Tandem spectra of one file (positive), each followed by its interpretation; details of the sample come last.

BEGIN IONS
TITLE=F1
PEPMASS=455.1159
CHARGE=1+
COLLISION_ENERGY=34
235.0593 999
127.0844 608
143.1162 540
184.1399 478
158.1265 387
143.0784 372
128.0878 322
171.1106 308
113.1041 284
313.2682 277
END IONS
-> Fragments with one fitting formula: 143.1162 C7H15N2O+. Formula: undetermined. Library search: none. RT 5.3 min.

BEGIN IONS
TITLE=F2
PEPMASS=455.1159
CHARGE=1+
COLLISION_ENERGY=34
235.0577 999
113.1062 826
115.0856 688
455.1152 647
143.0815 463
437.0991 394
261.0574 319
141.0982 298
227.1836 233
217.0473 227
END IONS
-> Fragments with one fitting formula: 115.0856 C5H11N2O+, 113.1062 C6H13N2+. Formula: undetermined. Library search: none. RT 5.2 min.

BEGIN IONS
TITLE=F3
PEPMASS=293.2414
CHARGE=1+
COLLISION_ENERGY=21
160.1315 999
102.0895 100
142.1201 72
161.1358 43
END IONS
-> Tentatively Edetol, CC(O)CN(CCN(CC(C)O)CC(C)O)CC(C)O (C14H32N2O4, [M+H]+). This spectrum alone may not be enough to confirm it. RT 5.2 min.
Possible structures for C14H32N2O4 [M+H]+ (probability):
- Edetol, CC(O)CN(CCN(CC(C)O)CC(C)O)CC(C)O, p=0.57
- other, p=0.43
Annotated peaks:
- 102.0895 C5H12NO+ (C9H21NO3 lost)
- 160.1315 C8H18NO2+ (C6H15NO2 lost)

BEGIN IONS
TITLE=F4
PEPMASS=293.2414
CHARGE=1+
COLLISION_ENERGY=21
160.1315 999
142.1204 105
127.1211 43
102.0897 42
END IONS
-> Tentatively Edetol, CC(O)CN(CCN(CC(C)O)CC(C)O)CC(C)O (C14H32N2O4, [M+H]+). RT 5.4 min.
Possible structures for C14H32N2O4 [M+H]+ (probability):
- Edetol, CC(O)CN(CCN(CC(C)O)CC(C)O)CC(C)O, p=0.51
- other, p=0.49
Annotated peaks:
- 102.0897 C5H12NO+ (C9H21NO3 lost)
- 127.1211 C7H15N2+ (C7H18O4 lost)
- 142.1204 C8H16NO+ (C6H17NO3 lost)
- 160.1315 C8H18NO2+ (C6H15NO2 lost)

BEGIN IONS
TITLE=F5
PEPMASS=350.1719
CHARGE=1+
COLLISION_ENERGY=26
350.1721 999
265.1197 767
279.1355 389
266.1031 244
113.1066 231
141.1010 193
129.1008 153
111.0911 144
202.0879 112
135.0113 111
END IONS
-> Fragments with one fitting formula: 141.1010 C7H13N2O+, 129.1008 C6H13N2O+, 113.1066 C6H13N2+. Formula: undetermined. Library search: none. RT 5.3 min.

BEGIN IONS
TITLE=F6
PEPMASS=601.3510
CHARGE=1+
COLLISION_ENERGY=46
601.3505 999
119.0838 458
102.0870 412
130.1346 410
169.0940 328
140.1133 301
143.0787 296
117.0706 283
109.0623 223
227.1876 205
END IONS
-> Best ion formula, uncertain: C27H49N6O9+. This spectrum alone may not be enough to confirm it. RT 5.4 min.
Annotated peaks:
- 109.0623 C5H7N3+•
- 119.0838 C9H11+
- 169.0940 C6H11N5O+•
- 601.3505 precursor

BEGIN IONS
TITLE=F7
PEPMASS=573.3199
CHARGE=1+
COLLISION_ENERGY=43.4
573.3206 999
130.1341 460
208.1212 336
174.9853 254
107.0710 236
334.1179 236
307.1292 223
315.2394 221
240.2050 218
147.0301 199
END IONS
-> Formula: undetermined. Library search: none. RT 5.4 min.

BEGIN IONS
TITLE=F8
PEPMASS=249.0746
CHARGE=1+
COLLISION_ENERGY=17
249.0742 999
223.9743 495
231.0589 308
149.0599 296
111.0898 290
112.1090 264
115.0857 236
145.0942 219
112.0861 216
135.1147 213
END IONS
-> Fragments with one fitting formula: 115.0857 C5H11N2O+, 112.0861 C5H10N3+. Formula: undetermined. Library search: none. RT 5.2 min.

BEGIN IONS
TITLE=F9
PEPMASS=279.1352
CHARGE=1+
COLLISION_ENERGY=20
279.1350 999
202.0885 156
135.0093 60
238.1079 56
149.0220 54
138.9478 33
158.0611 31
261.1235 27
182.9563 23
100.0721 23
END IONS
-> Losses from the precursor: H2O to 261.1235. Formula: undetermined. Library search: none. RT 5.4 min.

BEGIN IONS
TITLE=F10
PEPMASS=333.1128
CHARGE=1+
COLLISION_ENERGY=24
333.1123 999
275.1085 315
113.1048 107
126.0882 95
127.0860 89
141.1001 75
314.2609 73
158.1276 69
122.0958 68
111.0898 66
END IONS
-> Formula: undetermined. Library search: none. RT 5.2 min.

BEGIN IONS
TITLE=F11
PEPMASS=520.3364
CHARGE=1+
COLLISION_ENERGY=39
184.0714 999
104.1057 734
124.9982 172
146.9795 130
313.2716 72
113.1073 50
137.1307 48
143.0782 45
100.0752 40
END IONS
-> Ion C26H51NO7P+, likely [M+H]+ of C26H50NO7P; structure open. RT 5.1 min.
Annotated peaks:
- 100.0752 C5H10NO+
- 104.1057 C5H14NO+
- 124.9982 C2H6O4P+
- 137.1307 C10H17+
- 184.0714 C5H15NO4P+
- 313.2716 C19H37O3+

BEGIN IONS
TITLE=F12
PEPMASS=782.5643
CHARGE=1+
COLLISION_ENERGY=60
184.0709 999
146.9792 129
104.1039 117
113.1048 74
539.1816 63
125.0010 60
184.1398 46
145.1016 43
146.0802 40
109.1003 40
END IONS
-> Likely the lipid PC 36:4 (C44H80NO8P, [M+H]+). RT 5.2 min.
Annotated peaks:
- 109.1003 C8H13+
- 146.0802 C6H12NO3+
- 184.0709 C5H15NO4P+

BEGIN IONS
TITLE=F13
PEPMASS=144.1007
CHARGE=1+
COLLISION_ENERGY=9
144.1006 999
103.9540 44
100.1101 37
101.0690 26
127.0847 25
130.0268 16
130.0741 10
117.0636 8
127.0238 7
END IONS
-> Composition C7H14NO2+; not identified further. A better scan would help confirm this. RT 5.1 min.

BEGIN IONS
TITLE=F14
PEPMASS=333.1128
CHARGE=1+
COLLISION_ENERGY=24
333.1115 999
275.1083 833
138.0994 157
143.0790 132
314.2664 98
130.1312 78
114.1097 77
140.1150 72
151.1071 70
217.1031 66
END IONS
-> Formula: undetermined. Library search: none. RT 5.4 min.

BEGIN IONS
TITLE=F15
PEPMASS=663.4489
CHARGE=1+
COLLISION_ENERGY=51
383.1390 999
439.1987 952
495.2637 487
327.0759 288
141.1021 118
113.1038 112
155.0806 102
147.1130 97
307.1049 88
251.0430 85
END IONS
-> Composition C42H64O4P+; not identified further. A better scan would help confirm this. RT 5.2 min.

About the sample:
Species: Homo sapiens
Mass spectrometer: Agilent 6550 QTOF
Clinical group: unexplained infertility
Material: follicular fluid
Method: HILIC positive mode
Run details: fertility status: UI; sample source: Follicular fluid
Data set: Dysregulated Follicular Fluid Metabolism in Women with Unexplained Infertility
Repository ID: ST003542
